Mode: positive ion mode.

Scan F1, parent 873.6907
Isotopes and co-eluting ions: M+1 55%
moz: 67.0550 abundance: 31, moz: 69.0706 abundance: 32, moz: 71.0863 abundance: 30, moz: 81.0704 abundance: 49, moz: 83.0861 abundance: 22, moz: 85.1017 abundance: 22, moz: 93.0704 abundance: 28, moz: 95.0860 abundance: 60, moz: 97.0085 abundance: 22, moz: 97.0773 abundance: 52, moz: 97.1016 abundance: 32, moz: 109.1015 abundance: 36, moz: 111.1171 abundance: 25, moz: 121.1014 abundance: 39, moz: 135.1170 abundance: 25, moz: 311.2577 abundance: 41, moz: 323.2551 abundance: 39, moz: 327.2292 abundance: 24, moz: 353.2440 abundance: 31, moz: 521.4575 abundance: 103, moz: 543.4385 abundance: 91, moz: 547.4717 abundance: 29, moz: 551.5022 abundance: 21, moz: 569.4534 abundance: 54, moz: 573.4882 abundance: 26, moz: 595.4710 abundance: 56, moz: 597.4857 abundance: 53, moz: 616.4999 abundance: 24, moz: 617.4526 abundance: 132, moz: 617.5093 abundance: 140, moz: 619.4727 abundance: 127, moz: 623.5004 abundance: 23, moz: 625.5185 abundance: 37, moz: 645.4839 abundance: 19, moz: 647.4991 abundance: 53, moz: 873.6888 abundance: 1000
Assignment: Small ions: 135.1170 C10H15+, 121.1014 C9H13+, 111.1171 C8H15+, 109.1015 C8H13+, 97.1016 C7H13+, 95.0860 C7H11+, 93.0704 C7H9+, 85.1017 C6H13+, 83.0861 C6H11+, 81.0704 C6H9+, 71.0863 C5H11+, 69.0706 C5H9+, 67.0550 C5H7+. Elutes at 1087 s. Energy setting: 27.5.

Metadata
Organism: Homo sapiens
MS platform: Thermo Q Exactive Orbitrap
Study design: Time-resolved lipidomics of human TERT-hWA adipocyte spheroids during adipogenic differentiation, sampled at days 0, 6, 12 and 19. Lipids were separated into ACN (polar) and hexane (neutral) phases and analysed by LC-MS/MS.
Time: day 12
Method: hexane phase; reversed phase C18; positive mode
Material: Adipocyte spheroids
Treatment: adipogenic differentiation cocktail
Extract: hexane phase
Strain: TERT-hWA
Project: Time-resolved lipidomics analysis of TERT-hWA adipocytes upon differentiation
